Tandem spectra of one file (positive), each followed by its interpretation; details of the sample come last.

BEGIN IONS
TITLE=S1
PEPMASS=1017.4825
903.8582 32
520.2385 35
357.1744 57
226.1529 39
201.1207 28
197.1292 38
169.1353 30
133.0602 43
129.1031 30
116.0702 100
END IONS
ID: Low-mass fragments fit 169.1353 C9H17N2O+, 116.0702 C5H10NO2+. It comes off at 3.5 min.

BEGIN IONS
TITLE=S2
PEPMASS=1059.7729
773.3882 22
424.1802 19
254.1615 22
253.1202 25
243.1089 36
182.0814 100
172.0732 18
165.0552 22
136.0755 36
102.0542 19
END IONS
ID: Low-mass fragments fit 102.0542 C4H8NO2+. It comes off at 3.6 min.

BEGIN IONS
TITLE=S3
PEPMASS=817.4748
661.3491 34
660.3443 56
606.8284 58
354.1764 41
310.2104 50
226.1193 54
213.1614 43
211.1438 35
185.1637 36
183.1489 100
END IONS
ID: No annotation. It comes off at 3.7 min.

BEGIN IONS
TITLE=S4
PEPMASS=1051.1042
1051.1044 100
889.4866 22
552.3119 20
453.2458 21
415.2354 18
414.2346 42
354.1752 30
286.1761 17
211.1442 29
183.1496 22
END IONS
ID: Unknown. It comes off at 3.7 min.

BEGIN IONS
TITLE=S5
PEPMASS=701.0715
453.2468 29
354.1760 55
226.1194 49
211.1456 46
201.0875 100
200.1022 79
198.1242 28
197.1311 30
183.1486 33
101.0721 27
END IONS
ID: Low-mass fragments fit 101.0721 C4H9N2O+. It comes off at 3.7 min.

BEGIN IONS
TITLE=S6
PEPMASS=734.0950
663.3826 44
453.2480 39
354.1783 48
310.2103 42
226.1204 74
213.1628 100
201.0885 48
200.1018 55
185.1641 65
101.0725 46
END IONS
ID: Low-mass fragments fit 101.0725 C4H9N2O+. It comes off at 3.8 min.

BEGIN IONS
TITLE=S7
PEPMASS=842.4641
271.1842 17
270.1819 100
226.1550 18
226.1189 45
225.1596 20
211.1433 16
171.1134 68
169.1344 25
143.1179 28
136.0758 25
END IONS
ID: Unknown. It comes off at 3.9 min.

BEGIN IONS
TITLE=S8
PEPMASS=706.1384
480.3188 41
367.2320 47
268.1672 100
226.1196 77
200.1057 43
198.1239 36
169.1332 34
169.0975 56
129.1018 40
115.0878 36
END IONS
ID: Low-mass fragments fit 115.0878 C5H11N2O+. It comes off at 3.9 min.

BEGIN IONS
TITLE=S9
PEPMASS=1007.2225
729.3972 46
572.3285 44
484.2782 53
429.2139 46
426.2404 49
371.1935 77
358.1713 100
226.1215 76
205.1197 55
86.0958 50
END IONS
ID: Low-mass fragments fit 86.0958 C5H12N+. It comes off at 4.0 min.

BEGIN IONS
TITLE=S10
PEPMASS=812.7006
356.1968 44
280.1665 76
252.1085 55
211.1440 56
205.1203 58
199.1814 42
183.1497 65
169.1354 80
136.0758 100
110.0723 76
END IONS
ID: Low-mass fragments fit 169.1354 C9H17N2O+. It comes off at 4.0 min.

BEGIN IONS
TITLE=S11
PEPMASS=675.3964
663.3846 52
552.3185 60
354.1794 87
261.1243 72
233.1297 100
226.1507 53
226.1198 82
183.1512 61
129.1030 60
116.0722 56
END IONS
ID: Low-mass fragments fit 116.0722 C5H10NO2+. It comes off at 4.0 min.

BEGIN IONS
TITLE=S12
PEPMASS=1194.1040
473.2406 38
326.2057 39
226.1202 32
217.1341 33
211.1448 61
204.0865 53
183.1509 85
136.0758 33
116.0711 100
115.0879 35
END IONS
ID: Low-mass fragments fit 116.0711 C5H10NO2+, 115.0879 C5H11N2O+. It comes off at 4.1 min.

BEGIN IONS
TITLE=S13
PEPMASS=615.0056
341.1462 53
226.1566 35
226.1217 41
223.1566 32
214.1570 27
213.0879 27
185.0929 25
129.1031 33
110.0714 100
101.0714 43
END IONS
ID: Low-mass fragments fit 101.0714 C4H9N2O+. It comes off at 4.1 min.

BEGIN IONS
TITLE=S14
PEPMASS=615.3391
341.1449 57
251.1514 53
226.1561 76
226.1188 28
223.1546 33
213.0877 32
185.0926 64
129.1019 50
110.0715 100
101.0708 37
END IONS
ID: Low-mass fragments fit 101.0708 C4H9N2O+. It comes off at 4.1 min.

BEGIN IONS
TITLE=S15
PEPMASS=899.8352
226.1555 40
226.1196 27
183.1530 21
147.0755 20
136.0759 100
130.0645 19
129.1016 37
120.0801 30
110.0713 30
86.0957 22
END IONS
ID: Low-mass fragments fit 147.0755 C5H11N2O3+, 86.0957 C5H12N+. It comes off at 4.2 min.

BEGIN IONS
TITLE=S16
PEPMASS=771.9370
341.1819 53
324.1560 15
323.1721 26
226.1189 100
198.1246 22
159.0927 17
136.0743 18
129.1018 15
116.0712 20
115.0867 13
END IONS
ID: Low-mass fragments fit 116.0712 C5H10NO2+, 115.0867 C5H11N2O+. It comes off at 4.2 min.

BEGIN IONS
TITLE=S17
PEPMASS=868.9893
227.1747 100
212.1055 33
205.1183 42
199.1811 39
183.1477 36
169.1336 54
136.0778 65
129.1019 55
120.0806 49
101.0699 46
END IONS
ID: Low-mass fragments fit 101.0699 C4H9N2O+. It comes off at 4.3 min.

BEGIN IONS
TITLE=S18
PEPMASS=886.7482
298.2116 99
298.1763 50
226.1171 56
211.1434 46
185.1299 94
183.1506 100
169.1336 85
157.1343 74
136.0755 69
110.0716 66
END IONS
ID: Unknown. It comes off at 4.3 min.

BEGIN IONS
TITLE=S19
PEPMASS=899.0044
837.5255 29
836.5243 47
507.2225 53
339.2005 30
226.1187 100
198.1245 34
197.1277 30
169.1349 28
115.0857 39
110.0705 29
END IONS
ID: Low-mass fragments fit 115.0857 C5H11N2O+. It comes off at 4.3 min.

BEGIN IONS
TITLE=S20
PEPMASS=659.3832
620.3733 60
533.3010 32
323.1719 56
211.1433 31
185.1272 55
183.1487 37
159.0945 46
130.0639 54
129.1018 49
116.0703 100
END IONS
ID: Low-mass fragments fit 116.0703 C5H10NO2+. It comes off at 4.3 min.

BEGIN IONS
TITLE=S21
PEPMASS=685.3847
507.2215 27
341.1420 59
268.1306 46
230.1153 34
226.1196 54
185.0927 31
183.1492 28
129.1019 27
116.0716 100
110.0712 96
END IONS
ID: Low-mass fragments fit 116.0716 C5H10NO2+. It comes off at 4.4 min.

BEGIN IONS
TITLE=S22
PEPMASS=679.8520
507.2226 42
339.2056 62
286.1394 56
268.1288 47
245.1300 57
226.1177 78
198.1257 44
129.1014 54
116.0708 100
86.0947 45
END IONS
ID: Low-mass fragments fit 116.0708 C5H10NO2+. It comes off at 4.4 min.

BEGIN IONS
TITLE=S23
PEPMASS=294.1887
233.1346 85 C18H17+ loss of C2H7NO
218.1087 64
204.0936 31
191.0876 100 C15H11+
178.0813 28
155.0861 63 C12H11+
117.0720 87
115.0541 31 C9H7+
105.0697 48 C8H9+
91.0533 71 C7H7+
END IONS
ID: Tentatively Amitriptylinoxide, C[N+](C)([O-])CCC=C1c2ccccc2CCc2ccccc21 (C20H23NO, [M+H]+). Estimated probability 0.58. It comes off at 4.7 min.
Candidates for C20H23NO [M+H]+, with the chance of each: Amitriptylinoxide, C[N+](C)([O-])CCC=C1c2ccccc2CCc2ccccc21 (0.58); not listed (0.42)

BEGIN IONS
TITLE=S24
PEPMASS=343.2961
298.9260 8
241.2392 22
240.2338 100 C15H30NO+
191.1702 9
183.1741 12 C12H23O+
165.1644 8 C12H21+
163.1460 8 C7H19N2O2+
150.9711 9
116.0847 9
95.0858 8 C7H11+
END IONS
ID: Tentative composition C19H39N2O3+. Likely class: Carboxylic acids and derivatives. Estimated probability 0.89. It comes off at 5.2 min.

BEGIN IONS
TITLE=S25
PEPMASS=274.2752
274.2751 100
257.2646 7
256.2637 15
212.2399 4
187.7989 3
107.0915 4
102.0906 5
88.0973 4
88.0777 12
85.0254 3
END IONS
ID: Tentative composition C16H36NO2+. It comes off at 5.2 min.

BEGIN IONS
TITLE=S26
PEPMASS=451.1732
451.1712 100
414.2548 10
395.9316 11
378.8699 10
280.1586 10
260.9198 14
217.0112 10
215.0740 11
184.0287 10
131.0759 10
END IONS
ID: Tentative composition C24H28NaO7+. Another ion of the same compound would help confirm this. It comes off at 5.3 min.

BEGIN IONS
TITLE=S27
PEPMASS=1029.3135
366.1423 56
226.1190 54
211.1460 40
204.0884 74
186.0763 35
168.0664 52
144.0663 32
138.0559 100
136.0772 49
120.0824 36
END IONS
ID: No annotation. It comes off at 5.3 min.

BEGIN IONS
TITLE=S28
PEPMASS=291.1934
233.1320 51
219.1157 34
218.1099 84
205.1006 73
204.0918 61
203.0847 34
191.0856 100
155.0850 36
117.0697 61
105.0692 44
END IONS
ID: Unassigned. It comes off at 6.0 min.

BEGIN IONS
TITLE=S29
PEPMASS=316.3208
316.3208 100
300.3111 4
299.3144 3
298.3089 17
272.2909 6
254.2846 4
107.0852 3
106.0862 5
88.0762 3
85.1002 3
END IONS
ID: Tentative composition C19H42NO2+. It comes off at 6.1 min.

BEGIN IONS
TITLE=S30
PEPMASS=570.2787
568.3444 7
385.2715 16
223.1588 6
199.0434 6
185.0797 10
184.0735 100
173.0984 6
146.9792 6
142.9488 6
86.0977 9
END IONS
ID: Low-mass fragments fit 86.0977 C5H12N+. It comes off at 6.3 min.

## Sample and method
Organism: Homo sapiens
MS platform: maXis
This injection: material: breast milk; method: RPLC positive mode, maXis impact HD
Project: human breast milk metabolomics (positive mode)
Repository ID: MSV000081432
